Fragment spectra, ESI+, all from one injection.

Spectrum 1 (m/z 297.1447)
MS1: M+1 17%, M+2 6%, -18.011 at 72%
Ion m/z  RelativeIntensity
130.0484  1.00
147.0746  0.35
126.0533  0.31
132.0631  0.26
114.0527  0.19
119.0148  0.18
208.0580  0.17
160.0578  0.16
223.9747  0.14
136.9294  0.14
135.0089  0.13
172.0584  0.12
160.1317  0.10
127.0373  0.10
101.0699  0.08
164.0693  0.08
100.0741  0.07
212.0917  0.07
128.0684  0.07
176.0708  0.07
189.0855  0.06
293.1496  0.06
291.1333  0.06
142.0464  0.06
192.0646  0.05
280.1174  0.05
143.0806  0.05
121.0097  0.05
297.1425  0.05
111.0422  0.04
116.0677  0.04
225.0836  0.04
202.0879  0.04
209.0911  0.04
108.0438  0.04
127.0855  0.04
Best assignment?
Low-mass fragments fit 147.0746 C5H11N2O3+, 130.0484 C5H8NO3+, 101.0699 C4H9N2O+. RT = 741 s CE 21.

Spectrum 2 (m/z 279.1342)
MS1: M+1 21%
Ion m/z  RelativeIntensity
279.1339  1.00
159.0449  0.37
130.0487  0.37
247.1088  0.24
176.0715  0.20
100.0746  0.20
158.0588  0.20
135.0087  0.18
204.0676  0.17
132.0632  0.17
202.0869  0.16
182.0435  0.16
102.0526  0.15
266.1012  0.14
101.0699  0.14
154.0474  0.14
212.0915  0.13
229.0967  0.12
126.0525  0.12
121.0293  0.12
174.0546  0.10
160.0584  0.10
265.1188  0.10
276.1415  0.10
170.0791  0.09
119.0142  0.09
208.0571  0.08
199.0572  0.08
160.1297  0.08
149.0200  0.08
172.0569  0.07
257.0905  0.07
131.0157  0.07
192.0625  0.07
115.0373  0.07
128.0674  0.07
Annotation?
Losses from the precursor: CH4O to 247.1088. Low-mass fragments fit 130.0487 C5H8NO3+, 115.0373 C5H7O3+, 101.0699 C4H9N2O+. RT = 741 s CE 20.

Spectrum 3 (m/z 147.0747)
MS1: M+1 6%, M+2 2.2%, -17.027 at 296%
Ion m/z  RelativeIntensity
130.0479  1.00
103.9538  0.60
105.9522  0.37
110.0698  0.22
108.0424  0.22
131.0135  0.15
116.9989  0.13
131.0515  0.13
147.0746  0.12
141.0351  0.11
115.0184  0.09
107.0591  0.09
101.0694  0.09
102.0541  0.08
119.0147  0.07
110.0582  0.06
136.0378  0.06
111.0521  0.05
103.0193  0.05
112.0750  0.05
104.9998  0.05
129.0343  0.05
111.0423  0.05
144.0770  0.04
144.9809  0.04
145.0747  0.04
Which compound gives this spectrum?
Best ion formula, uncertain: C5H11N2O3+. This ion alone may not settle the call. Much of the strong signal is not assigned to this ion. RT = 741 s CE 9.3.

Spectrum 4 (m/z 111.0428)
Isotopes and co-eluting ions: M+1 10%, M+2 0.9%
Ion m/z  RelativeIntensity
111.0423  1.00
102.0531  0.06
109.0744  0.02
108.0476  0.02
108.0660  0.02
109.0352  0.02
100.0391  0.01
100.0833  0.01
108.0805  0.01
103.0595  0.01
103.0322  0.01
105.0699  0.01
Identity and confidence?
No confident match or formula. RT = 744 s CE 6.

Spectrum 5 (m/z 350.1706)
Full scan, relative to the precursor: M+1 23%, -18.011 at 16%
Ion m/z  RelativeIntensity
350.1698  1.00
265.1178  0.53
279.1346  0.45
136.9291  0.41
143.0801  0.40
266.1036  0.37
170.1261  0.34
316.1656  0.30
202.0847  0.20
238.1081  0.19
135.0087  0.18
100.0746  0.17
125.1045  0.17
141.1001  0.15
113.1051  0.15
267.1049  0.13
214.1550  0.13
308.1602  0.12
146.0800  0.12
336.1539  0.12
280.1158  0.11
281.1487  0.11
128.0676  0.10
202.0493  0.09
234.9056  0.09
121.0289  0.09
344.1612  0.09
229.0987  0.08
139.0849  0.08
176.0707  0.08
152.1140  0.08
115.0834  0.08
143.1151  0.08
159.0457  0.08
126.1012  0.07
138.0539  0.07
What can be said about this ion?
Losses from the precursor: C2H2O to 308.1602. Low-mass fragments fit 146.0800 C6H12NO3+, 143.0801 C6H11N2O2+, 126.1012 C6H12N3+. RT = 744 s CE 26.

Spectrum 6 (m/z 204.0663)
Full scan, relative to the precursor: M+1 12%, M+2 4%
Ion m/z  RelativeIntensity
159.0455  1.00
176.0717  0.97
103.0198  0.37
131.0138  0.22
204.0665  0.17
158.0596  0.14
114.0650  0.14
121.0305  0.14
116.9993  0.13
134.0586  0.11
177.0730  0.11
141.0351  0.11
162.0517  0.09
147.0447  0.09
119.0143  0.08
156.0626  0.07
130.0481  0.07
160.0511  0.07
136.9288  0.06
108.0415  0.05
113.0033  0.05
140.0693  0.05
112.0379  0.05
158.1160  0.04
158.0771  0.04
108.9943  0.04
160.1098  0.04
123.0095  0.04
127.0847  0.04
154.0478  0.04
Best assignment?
Tentative formulas, best first: C8H14NO3S+, score 0.66. Assuming C8H14NO3S+: main product ions: 176.0717 C7H14NO2S+, 159.0455 C7H11O2S+, 154.0478 C7H8NO3+, 141.0351 C7H9OS+, 140.0693 C7H10NO2+, 134.0586 C8H8NO+, 130.0481 C5H8NO3+, 123.0095 C3H7O3S+, 121.0305 C4H9O2S+, 119.0143 C4H7O2S+, 116.9993 C4H5O2S+, 112.0379 C5H6NO2+, 108.9943 C2H5O3S+, 103.0198 C4H7OS+. Losses from the precursor: CO to 176.0717, CH3NO to 159.0455. RT = 745 s CE 14.

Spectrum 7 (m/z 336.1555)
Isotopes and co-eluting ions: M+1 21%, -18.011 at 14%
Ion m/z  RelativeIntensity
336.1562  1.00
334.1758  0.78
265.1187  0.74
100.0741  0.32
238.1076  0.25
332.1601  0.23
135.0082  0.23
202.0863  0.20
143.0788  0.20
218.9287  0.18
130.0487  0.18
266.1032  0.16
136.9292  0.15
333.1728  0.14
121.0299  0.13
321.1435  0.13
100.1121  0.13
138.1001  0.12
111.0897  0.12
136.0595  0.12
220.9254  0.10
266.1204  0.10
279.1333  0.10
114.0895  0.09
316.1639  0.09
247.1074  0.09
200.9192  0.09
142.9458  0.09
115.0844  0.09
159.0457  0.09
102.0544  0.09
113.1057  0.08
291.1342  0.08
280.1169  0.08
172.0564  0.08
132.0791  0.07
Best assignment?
Low-mass fragments fit 132.0791 C9H10N+, 130.0487 C5H8NO3+, 113.1057 C6H13N2+, 102.0544 C4H8NO2+, 100.1121 C6H14N+. RT = 746 s CE 24.

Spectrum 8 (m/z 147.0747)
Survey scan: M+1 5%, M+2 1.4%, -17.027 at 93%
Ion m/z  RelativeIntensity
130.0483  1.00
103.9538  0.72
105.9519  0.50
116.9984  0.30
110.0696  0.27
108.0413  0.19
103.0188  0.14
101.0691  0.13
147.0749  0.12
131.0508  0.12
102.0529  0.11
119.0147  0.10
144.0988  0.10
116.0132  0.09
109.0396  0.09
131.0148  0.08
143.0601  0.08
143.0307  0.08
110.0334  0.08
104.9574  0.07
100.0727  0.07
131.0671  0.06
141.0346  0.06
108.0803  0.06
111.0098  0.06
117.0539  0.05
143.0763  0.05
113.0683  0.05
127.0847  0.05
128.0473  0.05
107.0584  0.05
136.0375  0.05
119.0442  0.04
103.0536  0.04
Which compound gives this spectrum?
Best ion formula, uncertain: C5H11N2O3+. The call may need more than this one scan. Much of the strong signal is not assigned to this ion. RT = 748 s CE 9.3.

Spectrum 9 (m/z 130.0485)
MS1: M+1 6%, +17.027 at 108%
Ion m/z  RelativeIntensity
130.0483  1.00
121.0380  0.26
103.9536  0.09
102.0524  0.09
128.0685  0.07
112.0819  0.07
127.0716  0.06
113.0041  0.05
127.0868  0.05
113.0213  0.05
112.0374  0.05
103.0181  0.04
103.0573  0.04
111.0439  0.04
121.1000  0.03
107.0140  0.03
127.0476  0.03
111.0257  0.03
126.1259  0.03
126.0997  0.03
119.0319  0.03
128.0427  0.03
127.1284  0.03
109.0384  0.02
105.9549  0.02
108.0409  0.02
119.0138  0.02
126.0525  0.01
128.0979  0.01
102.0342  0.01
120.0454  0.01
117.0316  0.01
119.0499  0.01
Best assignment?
Best ion formula, uncertain: C5H8NO3+. RT = 749 s CE 8.

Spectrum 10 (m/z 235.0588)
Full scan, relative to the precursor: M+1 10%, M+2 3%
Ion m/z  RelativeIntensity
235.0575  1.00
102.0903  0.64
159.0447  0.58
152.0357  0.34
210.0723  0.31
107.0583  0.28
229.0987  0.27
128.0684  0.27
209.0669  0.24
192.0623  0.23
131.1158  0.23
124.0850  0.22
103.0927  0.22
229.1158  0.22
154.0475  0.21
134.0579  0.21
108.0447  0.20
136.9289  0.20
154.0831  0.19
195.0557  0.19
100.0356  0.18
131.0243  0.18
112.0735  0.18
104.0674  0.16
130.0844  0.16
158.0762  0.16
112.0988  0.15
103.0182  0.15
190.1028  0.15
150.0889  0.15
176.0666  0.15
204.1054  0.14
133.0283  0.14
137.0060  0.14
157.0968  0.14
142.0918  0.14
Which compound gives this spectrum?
Losses from the precursor: C5H8O4 to 103.0182. Low-mass fragments fit 124.0850 C6H10N3+. RT = 749 s CE 16.

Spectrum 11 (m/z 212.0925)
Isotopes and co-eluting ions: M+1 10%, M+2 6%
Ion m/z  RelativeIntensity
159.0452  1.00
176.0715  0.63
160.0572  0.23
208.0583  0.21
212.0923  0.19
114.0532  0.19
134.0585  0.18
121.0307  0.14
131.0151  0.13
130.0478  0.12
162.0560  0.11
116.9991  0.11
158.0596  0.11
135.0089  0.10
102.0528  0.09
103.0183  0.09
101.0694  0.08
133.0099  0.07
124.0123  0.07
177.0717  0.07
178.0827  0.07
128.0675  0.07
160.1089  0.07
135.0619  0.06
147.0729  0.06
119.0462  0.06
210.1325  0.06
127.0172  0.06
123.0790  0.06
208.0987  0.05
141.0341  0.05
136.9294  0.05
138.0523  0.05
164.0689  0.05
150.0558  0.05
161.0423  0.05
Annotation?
Tentative formulas, best first: C7H18NO4S+, score 0.38. Losses from the precursor: 2 H2O to 176.0715, C3H9NO2 to 121.0307. RT = 749 s CE 14.5.

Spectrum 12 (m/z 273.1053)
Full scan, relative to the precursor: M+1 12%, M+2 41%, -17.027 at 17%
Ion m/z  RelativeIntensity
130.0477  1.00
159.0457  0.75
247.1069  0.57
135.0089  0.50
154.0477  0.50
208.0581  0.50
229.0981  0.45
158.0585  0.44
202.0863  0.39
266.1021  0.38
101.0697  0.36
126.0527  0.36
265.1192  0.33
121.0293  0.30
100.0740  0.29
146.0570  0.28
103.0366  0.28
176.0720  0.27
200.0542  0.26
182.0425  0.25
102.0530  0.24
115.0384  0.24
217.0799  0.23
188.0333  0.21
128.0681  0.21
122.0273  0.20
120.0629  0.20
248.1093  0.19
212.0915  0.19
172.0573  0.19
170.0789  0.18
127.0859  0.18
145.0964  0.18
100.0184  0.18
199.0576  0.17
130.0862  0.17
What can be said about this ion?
Composition C11H17N2O6+; not identified further. Possibly formed in the source. RT = 749 s CE 19.

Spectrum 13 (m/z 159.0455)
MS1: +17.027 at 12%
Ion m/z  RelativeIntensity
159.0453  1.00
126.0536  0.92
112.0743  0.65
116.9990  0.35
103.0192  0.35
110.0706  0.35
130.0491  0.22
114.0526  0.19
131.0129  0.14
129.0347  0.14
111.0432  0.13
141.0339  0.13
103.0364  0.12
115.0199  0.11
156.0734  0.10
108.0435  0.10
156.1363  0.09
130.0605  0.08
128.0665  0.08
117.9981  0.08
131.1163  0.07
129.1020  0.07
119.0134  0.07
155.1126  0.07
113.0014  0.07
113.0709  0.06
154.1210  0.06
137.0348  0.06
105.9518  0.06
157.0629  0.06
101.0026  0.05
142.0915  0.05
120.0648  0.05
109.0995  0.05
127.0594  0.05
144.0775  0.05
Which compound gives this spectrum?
Losses from the precursor: H2O to 141.0339, CH2O to 129.0347, C3H6 to 116.9990, CH4S to 111.0432. Low-mass fragments fit 113.0709 C5H9N2O+. RT = 750 s CE 10.

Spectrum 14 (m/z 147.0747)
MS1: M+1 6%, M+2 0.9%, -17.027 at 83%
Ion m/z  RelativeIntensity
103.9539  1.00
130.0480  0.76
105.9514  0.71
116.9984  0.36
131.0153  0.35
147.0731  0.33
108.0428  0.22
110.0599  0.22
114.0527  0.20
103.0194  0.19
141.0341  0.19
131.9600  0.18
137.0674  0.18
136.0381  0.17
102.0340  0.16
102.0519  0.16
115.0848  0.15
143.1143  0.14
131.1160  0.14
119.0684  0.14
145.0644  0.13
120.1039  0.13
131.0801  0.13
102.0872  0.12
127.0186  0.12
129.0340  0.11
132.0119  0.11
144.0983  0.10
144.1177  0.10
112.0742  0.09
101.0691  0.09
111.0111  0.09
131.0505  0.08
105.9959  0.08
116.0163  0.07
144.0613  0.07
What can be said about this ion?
Best ion formula, uncertain: C5H11N2O3+. Possibly formed in the source. Much of the strong signal is not assigned to this ion. RT = 757 s CE 9.3.

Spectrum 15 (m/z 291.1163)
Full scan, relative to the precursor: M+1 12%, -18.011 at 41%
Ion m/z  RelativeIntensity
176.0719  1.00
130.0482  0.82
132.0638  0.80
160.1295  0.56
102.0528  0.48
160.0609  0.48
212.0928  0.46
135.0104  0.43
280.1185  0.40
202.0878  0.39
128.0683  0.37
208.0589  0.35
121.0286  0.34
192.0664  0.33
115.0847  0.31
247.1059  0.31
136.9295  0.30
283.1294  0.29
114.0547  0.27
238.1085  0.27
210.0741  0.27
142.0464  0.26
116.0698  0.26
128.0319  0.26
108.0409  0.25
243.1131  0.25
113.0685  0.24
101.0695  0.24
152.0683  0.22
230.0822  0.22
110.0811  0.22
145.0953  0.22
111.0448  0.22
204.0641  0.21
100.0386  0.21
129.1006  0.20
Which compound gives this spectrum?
Composition C11H19N2O7+; not identified further. This ion alone may not settle the call. RT = 757 s CE 21.

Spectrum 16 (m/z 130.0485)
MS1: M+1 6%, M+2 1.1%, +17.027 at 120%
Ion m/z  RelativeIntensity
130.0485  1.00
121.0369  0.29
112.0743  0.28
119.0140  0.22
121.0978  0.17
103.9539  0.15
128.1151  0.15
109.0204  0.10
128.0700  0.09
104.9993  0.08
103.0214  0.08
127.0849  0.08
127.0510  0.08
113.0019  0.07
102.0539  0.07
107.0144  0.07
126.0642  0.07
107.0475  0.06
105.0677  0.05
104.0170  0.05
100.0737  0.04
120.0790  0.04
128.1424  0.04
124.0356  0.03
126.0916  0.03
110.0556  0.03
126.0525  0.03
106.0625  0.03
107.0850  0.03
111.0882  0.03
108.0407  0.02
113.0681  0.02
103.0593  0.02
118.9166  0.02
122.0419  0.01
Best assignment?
Best ion formula, uncertain: C5H8NO3+. RT = 758 s CE 8.

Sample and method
Organism: Homo sapiens
Acquired on: Agilent 6550 QTOF
This injection: method: HILIC positive mode; material: follicular fluid; sample source: Follicular fluid; fertility status: Control
Dataset: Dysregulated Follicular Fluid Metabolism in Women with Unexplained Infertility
